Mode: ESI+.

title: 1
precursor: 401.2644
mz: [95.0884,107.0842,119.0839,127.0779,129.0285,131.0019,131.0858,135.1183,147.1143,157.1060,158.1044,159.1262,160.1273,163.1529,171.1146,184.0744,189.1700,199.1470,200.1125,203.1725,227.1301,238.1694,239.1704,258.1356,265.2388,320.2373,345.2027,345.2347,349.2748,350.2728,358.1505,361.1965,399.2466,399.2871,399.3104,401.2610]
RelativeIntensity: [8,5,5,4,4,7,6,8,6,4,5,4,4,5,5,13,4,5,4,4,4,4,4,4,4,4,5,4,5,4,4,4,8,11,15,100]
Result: Losses from the precursor: C4H8 to 345.2027. Small ions: 135.1183 C10H15+. No formula scored well. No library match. RT = 6.8 min

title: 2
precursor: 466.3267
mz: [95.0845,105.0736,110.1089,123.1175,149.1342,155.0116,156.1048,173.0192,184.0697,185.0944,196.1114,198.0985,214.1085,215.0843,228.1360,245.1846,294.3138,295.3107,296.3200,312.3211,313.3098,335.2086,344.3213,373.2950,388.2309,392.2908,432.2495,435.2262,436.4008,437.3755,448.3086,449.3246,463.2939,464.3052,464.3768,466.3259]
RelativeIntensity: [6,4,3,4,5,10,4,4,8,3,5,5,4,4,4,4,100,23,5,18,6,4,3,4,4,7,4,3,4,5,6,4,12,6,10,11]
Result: A weak lead: LPE O-18:1, C23H48NO6P, [M+H]+. Confidence 0.61. RT = 6.5 min.
Peak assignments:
- 466.3259 = precursor
- 392.2908 = C20H43NO4P+ (C3H6O2 lost)
- 313.3098 = C20H41O2+
- 294.3138 = C20H40N+
- 228.1360 = C8H23NO4P+
- 155.0116 = C3H8O5P+
- 149.1342 = C11H17+
- 95.0845 = C7H11+

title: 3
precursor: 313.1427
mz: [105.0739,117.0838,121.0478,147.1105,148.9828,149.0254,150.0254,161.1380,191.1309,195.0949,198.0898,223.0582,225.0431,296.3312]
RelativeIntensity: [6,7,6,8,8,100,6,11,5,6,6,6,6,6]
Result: Ion formula probably C19H21O4+. Some main peaks are unassigned, so the spectrum may be mixed. RT = 6.3 min

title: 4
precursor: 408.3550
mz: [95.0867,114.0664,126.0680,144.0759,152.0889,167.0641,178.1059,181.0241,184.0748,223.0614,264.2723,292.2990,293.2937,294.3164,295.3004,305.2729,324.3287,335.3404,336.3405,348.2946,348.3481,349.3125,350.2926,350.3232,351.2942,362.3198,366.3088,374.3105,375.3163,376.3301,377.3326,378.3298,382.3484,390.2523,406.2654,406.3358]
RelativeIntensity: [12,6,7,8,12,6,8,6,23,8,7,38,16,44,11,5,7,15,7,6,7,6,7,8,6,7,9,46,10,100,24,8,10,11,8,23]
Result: Ion formula probably C24H46N3O2+. This scan alone may not settle the call. Confidence 0.67. RT = 6.6 min.
Peak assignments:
- 376.3301 = C23H42N3O+ (CH4O lost)
- 362.3198 = C22H40N3O+ (C2H6O lost)
- 349.3125 = C23H41O2+ (CH5N3 lost)
- 336.3405 = C21H42N3+ (C3H4O2 lost)
- 335.3404 = C22H43N2+ (C2H3NO2 lost)
- 324.3287 = C21H42NO+ (C3H4N2O lost)
- 295.3004 = C20H39O+
- 294.3164 = C20H40N+
- 293.2937 = C19H37N2+
- 292.2990 = C20H38N+
- 144.0759 = C5H10N3O2+
- 114.0664 = C4H8N3O+
- 95.0867 = C7H11+

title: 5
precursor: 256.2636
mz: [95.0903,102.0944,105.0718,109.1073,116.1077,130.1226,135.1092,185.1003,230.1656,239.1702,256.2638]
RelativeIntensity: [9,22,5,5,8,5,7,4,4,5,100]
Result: Ion formula probably C16H34NO+. RT = 7.1 min

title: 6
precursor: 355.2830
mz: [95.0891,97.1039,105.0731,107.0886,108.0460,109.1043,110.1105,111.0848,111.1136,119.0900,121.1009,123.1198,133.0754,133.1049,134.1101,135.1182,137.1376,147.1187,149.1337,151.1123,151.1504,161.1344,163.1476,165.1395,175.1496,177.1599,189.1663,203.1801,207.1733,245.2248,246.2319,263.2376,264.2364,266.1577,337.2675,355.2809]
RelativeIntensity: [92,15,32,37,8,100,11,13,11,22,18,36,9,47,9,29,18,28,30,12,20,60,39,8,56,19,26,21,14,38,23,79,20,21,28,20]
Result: The ion is C21H39O4+. This scan alone may not settle the call. Some main peaks are unassigned, so the spectrum may be mixed. RT = 6.9 min

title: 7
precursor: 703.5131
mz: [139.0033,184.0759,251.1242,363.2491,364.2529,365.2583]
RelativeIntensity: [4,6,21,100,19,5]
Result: The ion is C40H72NaO8+. This scan alone may not settle the call. Confidence 0.93. RT = 7.8 min.
Peak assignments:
- 363.2491 = C20H36NaO4+
- 251.1242 = C12H20NaO4+

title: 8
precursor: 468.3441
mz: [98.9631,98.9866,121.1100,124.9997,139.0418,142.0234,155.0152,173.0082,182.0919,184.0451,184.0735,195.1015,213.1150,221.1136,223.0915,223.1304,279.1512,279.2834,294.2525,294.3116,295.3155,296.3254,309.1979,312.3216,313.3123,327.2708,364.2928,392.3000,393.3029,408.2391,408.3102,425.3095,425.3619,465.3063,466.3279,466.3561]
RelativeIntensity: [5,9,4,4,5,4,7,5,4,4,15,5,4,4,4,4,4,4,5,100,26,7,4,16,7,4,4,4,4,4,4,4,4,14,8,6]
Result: The ion is C23H51NO6P+. RT = 6.5 min

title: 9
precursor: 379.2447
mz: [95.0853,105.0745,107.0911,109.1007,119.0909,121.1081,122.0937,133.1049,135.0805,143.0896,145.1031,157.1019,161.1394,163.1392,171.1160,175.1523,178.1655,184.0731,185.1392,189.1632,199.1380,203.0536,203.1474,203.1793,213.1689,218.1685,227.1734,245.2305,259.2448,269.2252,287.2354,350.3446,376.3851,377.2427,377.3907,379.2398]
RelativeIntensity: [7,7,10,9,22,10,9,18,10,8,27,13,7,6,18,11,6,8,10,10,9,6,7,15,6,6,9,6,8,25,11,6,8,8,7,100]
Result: Small ions: 161.1394 C6H17N4O+, 157.1019 C12H13+. No formula scored well. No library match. RT = 6.9 min

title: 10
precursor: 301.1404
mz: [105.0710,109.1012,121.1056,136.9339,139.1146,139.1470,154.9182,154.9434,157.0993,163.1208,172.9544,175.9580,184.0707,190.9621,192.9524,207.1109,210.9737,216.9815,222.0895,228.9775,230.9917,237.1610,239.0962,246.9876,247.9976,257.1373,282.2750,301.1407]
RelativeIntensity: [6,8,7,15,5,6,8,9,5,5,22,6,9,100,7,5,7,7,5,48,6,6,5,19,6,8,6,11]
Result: Ion formula probably C16H22NaO4+. This scan alone may not settle the call. Some main peaks are unassigned, so the spectrum may be mixed. RT = 6.4 min

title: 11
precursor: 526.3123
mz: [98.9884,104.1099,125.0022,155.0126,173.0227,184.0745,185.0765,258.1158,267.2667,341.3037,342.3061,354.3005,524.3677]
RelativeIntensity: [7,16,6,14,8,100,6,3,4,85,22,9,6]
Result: A weak lead: LPS 18:0, C24H48NO9P, [M+H]+. Confidence 0.58. RT = 6.5 min.
Peak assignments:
- 354.3005 = C21H40NO3+
- 341.3037 = C21H41O3+
- 267.2667 = C18H35O+

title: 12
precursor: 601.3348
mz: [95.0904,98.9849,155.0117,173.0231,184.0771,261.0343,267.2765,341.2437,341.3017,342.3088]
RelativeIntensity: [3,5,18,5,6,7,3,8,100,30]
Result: The ion is C27H54O12P+. RT = 6.7 min

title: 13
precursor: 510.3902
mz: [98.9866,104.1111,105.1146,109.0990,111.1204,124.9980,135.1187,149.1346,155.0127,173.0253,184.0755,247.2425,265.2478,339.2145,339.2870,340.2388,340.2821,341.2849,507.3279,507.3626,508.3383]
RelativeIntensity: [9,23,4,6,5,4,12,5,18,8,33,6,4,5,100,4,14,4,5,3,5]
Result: The ion is C26H57NO6P+. This scan alone may not settle the call. RT = 6.6 min

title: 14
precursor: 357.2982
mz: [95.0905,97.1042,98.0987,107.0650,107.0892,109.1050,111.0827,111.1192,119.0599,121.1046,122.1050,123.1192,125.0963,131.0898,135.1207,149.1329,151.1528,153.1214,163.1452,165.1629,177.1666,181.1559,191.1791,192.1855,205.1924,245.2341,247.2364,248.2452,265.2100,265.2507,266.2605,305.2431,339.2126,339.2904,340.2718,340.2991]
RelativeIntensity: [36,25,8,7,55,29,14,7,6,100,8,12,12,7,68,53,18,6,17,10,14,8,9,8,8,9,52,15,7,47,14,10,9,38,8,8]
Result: The ion is C21H41O4+. Some main peaks are unassigned, so the spectrum may be mixed. RT = 7.2 min

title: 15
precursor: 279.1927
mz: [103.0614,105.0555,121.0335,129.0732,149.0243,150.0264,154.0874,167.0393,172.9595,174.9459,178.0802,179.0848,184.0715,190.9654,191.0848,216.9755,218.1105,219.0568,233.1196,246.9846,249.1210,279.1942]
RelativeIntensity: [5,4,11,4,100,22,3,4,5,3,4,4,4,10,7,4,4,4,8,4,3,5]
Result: The ion is C20H24N+. What was isolated is the M+1 isotope of that ion. RT = 6.3 min

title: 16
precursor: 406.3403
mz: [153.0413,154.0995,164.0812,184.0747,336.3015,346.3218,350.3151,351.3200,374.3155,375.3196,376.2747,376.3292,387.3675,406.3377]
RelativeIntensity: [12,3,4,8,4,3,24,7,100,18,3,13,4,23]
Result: Losses from the precursor: CH2O to 376.3292, CH4O to 374.3155. Ranked ion formulas (unconfirmed): C24H44N3O2+, score 0.12. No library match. RT = 6.4 min

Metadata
Source given for the study: animalia
Instrument: maXis
Preparation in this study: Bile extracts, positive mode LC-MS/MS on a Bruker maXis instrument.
Material: bile
Method: positive mode LC-MS/MS, maXis
Project: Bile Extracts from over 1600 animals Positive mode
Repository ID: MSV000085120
